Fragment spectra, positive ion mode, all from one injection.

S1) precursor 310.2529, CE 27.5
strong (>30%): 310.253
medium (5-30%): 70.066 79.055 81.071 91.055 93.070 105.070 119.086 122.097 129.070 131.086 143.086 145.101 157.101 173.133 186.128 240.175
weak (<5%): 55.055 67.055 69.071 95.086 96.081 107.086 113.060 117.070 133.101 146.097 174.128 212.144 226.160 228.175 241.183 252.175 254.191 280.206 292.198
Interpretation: Precursor loses C4H8 to 254.191. Fragments with one fitting formula: 173.133 C13H17+, 157.101 C12H13+, 146.097 C10H12N+, 145.101 C11H13+, 143.086 C11H11+, 133.101 C10H13+, 131.086 C10H11+, 129.070 C10H9+, 122.097 C8H12N+, 119.086 C9H11+, 117.070 C9H9+, 107.086 C8H11+, 105.070 C8H9+, 96.081 C6H10N+, 95.086 C7H11+, 93.070 C7H9+, 91.055 C7H7+, 79.055 C6H7+. Possible markers: 91.055 (benzyl or tropylium).

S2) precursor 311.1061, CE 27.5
strong (>30%): 102.038 [C4H8NS+] 107.050 [C7H7O+] 205.064 [C7H13N2O3S+]
medium (5-30%): 85.011 [C4H5S+] 102.055 [C4H8NO2+] 137.060 [C8H9O2+] 162.055 [C9H8NO2+] 187.076 [C12H11O2+] 188.037 [C7H10NO3S+] 190.078 191.086 [C7H15N2O2S+] 219.080 [C8H15N2O3S+ (loss of C6H4O)] 251.107 279.102
weak (<5%): 56.050 69.034 69.071 76.022 79.055 81.034 81.071 93.070 95.086 105.070 116.017 [C4H6NOS+] 133.065 147.044 161.060 218.073 236.083 247.075 [C9H15N2O4S+ (loss of C5H4)] 253.085 264.078 281.081
Interpretation: Best ion formula, uncertain: C14H19N2O4S+. Confidence 0.51.

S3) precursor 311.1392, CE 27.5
strong (>30%): 107.050 [C7H7O+] 130.065 [C9H8N+] 188.071 [C11H10NO2+] 294.112 [C18H16NO3+ (loss of NH3)]
medium (5-30%): 137.060 [C8H9O2+] 144.081 [C10H10N+] 146.060 [C9H8NO+] 187.076 [C12H11O2+] 191.086 [C15H11+] 205.098 [C11H13N2O2+] 206.096 [C15H12N+] 219.081 [C16H11O+ (loss of C2H8N2O2)] 234.091 [C16H12NO+ (loss of C2H7NO2)] 247.076 [C17H11O2+ (loss of CH8N2O)] 251.107 [C17H15O2+ (loss of CH4N2O)] 279.102
weak (<5%): 79.055 81.070 91.055 105.070 118.066 [C8H8N+] 122.037 131.049 132.081 154.065 158.060 161.060 [C10H9O2+] 190.078 200.071 [C12H10NO2+] 218.072 236.084 237.091 248.108 [C17H14NO+ (loss of CH5NO2)] 264.078 281.082 296.105
Interpretation: [M+H]+ of C18H18N2O3; a weak lead is O=C(O)C(Cc1c[nH]c2ccccc12)NCc1ccc(O)cc1 or something close to it. Confidence 0.51.
Ranked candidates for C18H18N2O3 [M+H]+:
- O=C(O)C(Cc1c[nH]c2ccccc12)NCc1ccc(O)cc1 (31%)
- something else (69%)

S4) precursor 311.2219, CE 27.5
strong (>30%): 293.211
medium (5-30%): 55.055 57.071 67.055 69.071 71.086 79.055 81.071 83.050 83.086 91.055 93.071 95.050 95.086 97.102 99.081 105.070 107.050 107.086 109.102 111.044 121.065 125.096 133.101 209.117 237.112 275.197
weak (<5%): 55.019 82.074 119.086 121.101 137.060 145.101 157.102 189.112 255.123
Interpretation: Composition C18H31O4+; not identified further.

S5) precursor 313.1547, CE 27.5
strong (>30%): 107.050 [C7H7O+] 132.081 [C9H10N+] 178.086 [C10H12NO2+] 313.155 [precursor]
medium (5-30%): 58.066 [C3H8N+] 134.060 [C8H8NO+] 136.075 [C8H10NO+] 151.075 [C9H11O2+] 152.071 [C8H10NO2+] 160.076 [C10H10NO+] 162.055 [C9H8NO2+] 163.063 166.086 [C9H12NO2+] 207.113 [C11H15N2O2+]
weak (<5%): 56.050 67.055 70.066 72.081 79.055 81.070 84.045 84.081 [C5H10N+] 85.029 86.097 [C5H12N+] 91.055 95.086 110.072 115.054 120.081 132.044 149.048 150.055 151.039 164.071 [C9H10NO2+] 192.102 249.124
Interpretation: [M+H]+ of C18H20N2O3; best candidate, uncertain: 25CN-NBOH, COc1cc(CCNCc2ccccc2O)c(OC)cc1C#N. Confidence 0.67.
Ranked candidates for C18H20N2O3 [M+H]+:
- 25CN-NBOH, COc1cc(CCNCc2ccccc2O)c(OC)cc1C#N (67%)
- COc1cc(CNCCc2c[nH]c3ccc(O)cc23)ccc1O (18%)
- something else (15%)

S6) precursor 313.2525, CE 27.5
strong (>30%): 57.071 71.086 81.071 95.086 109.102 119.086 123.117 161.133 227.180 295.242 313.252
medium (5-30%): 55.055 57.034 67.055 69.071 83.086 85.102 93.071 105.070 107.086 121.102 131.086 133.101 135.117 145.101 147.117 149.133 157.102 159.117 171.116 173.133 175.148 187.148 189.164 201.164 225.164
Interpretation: Precursor loses H2O to 295.242. Fragments with one fitting formula: 173.133 C13H17+, 161.133 C12H17+, 159.117 C12H15+, 157.102 C12H13+, 149.133 C11H17+, 147.117 C11H15+, 145.101 C11H13+, 135.117 C10H15+, 133.101 C10H13+, 131.086 C10H11+, 123.117 C9H15+, 121.102 C9H13+, 119.086 C9H11+, 109.102 C8H13+, 107.086 C8H11+, 105.070 C8H9+, 95.086 C7H11+, 93.071 C7H9+, 85.102 C6H13+, 83.086 C6H11+, 81.071 C6H9+.

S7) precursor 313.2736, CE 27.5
strong (>30%): 57.071 [C4H9+] 71.086 [C5H11+] 313.274 [precursor]
medium (5-30%): 55.055 [C4H7+] 57.034 [C3H5O+] 67.055 [C5H7+] 69.071 [C5H9+] 81.071 [C6H9+] 83.086 [C6H11+] 85.102 [C6H13+] 95.086 [C7H11+] 97.102 [C7H13+] 109.102 [C8H13+] 123.117 [C9H15+] 257.247
weak (<5%): 89.060 103.076 [C5H11O2+] 117.091 137.133 239.237 [C16H31O+ (loss of C3H6O2)]
Interpretation: Probably MG 16:0, C19H38O4, as [M+H-H2O]+. Confidence 0.84.

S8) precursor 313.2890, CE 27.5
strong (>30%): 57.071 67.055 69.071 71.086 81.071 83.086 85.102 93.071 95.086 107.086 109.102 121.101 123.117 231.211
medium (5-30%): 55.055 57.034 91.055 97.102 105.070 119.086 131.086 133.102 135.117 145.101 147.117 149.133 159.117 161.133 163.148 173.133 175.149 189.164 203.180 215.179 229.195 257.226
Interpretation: Precursor loses C4H8 to 257.226. Fragments with one fitting formula: 173.133 C13H17+, 163.148 C12H19+, 161.133 C12H17+, 159.117 C12H15+, 149.133 C11H17+, 147.117 C11H15+, 135.117 C10H15+, 133.102 C10H13+, 131.086 C10H11+, 123.117 C9H15+, 121.101 C9H13+, 119.086 C9H11+, 109.102 C8H13+, 107.086 C8H11+, 105.070 C8H9+, 97.102 C7H13+, 95.086 C7H11+, 93.071 C7H9+, 91.055 C7H7+, 85.102 C6H13+, 83.086 C6H11+, 81.071 C6H9+. Possible markers: 91.055 (benzyl or tropylium).

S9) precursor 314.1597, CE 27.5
strong (>30%): 107.049 [C7H7O+] 298.109
medium (5-30%): 54.988 67.055 [C5H7+] 79.055 [C6H7+] 105.070 [C8H9+] 134.028 177.055
Interpretation: Best ion formula, uncertain: C15H24NO6+. Confidence 0.78.

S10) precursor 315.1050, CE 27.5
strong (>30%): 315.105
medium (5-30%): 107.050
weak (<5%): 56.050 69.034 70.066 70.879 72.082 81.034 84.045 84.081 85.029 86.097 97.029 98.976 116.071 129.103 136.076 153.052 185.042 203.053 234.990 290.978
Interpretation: Precursor loses C6H10O5 to 153.052. Fragments with one fitting formula: 136.076 C8H10NO+, 129.103 C6H13N2O+, 116.071 C5H10NO2+, 107.050 C7H7O+, 97.029 C5H5O2+, 86.097 C5H12N+, 85.029 C4H5O2+, 84.081 C5H10N+, 84.045 C4H6NO+, 81.034 C5H5O+, 70.066 C4H8N+, 69.034 C4H5O+. Possible markers: 136.076 (tyrosine immonium), 86.097 (leucine or isoleucine immonium), 70.066 (proline immonium). Ranked ion formulas (unconfirmed): C10H15N6O6+, score 0.36.

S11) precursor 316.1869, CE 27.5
strong (>30%): 70.066 [C4H8N+] 86.097 [C5H12N+] 116.071 [C5H10NO2+]
medium (5-30%): 60.045 [C2H6NO+] 69.071 [C5H9+] 72.082 [C4H10N+] 154.086 [C8H12NO2+] 173.129 [C8H17N2O2+] 199.181 [C11H23N2O+] 201.124 [C9H17N2O3+] 203.140 [C9H19N2O3+] 227.176 [C12H23N2O2+ (loss of C2H3NO3)]
weak (<5%): 69.034 84.081 85.029 87.056 [C3H7N2O+] 108.081 [C7H10N+] 124.076 127.039 128.107 136.076 [C8H10NO+] 171.149
Interpretation: [M+H]+ of C14H25N3O5; a weak lead is Ser-Leu-Pro, CC(C)CC(NC(=O)C(N)CO)C(=O)N1CCCC1C(=O)O or something close to it. Confidence 0.52.
Ranked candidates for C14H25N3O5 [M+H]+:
- Ser-Ile-Pro, CCC(C)C(NC(=O)C(N)CO)C(=O)N1CCCC1C(=O)O (17%)
- Ser-Leu-Pro, CC(C)CC(NC(=O)C(N)CO)C(=O)N1CCCC1C(=O)O (5%)
- Ile-Ser-Pro, CCC(C)C(N)C(=O)NC(CO)C(=O)N1CCCC1C(=O)O (5%)
- something else (73%)

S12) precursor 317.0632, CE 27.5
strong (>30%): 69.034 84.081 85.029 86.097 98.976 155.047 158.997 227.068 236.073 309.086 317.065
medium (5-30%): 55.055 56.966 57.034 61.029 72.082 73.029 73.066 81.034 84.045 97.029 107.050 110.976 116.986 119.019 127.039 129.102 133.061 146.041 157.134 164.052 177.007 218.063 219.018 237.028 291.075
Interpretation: Fragments with one fitting formula: 129.102 C6H13N2O+, 127.039 C6H7O3+, 107.050 C7H7O+, 97.029 C5H5O2+, 86.097 C5H12N+, 85.029 C4H5O2+, 84.081 C5H10N+, 84.045 C4H6NO+, 72.082 C4H10N+. Possible markers: 86.097 (leucine or isoleucine immonium), 84.081 (lysine or pipecolate immonium).

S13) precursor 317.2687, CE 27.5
strong (>30%): 57.071 [C4H9+] 71.086 [C5H11+] 81.071 [C6H9+] 85.102 [C6H13+] 95.086 [C7H11+] 109.102 [C8H13+] 299.258 [C18H35O3+ (loss of H2O)]
medium (5-30%): 55.055 [C4H7+] 57.034 [C3H5O+] 67.055 [C5H7+] 69.071 [C5H9+] 83.086 [C6H11+] 97.102 [C7H13+] 111.117 [C8H15+] 123.117 [C9H15+] 125.133 [C9H17+] 153.019 225.221 [C15H29O+ (loss of C3H8O3)] 243.232 [C15H31O2+ (loss of C3H6O2)] 302.042
weak (<5%): 70.936 70.940 75.045 79.055 88.076 91.055 [C7H7+] 93.070 [C7H9+] 98.985 99.117 105.070 106.087 119.086 [C9H11+] 121.102 133.101 137.132 [C10H17+] 246.053
Interpretation: Tentatively the lipid MG 15:0 (C18H36O4, [M+H]+). Confidence 0.68.

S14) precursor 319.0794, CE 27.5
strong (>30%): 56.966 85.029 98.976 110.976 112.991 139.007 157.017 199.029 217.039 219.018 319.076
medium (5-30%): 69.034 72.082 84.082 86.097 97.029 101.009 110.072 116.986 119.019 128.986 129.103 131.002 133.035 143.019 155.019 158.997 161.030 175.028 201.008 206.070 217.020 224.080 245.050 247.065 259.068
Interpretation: Fragments with one fitting formula: 129.103 C6H13N2O+, 110.072 C5H8N3+, 97.029 C5H5O2+, 86.097 C5H12N+, 85.029 C4H5O2+, 69.034 C4H5O+. Possible markers: 110.072 (histidine immonium), 86.097 (leucine or isoleucine immonium).

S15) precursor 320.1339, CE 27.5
strong (>30%): 69.071 [C5H9+] 85.029 [C4H5O2+] 86.097 [C5H12N+] 140.071 [C7H10NO2+] 158.081 [C7H12NO3+] 173.129
medium (5-30%): 56.050 [C3H6N+] 60.045 [C2H6NO+] 67.055 [C5H7+] 69.034 [C4H5O+] 70.066 [C4H8N+] 72.082 [C4H10N+] 74.061 [C3H8NO+] 84.082 [C5H10N+] 87.056 95.050 [C6H7O+] 97.029 [C5H5O2+] 98.061 [C5H8NO+] 98.976 107.050 [C7H7O+] 109.029 [C6H5O2+] 112.076 [C6H10NO+] 113.060 [C6H9O2+] 116.071 [C5H10NO2+] 120.066 [C4H10NO3+] 127.039 [C6H7O3+] 128.107 [C7H14NO+] 143.082 161.092 182.081 [C9H12NO3+] 189.087 200.092 [C9H14NO4+] 201.123 302.171
weak (<5%): 81.034 [C5H5O+] 120.081 [C8H10N+]
Interpretation: C13H22NO8+; most likely C13H21NO8 as [M+H]+. No structure assigned. Confidence 0.83.

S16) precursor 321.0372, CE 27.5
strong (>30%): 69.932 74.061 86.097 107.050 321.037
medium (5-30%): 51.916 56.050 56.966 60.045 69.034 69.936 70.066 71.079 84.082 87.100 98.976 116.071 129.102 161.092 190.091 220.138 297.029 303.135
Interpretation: Fragments with one fitting formula: 116.071 C5H10NO2+, 107.050 C7H7O+, 86.097 C5H12N+, 84.082 C5H10N+, 74.061 C3H8NO+, 70.066 C4H8N+, 69.034 C4H5O+, 60.045 C2H6NO+. Possible markers: 86.097 (leucine or isoleucine immonium), 84.082 (lysine or pipecolate immonium), 70.066 (proline immonium).

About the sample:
Organism listed for the study: Bletilla striata
MS platform: Q Exactive
Title: Reference metabolome of Bletilla striata, several tissues, redundant spectra removed
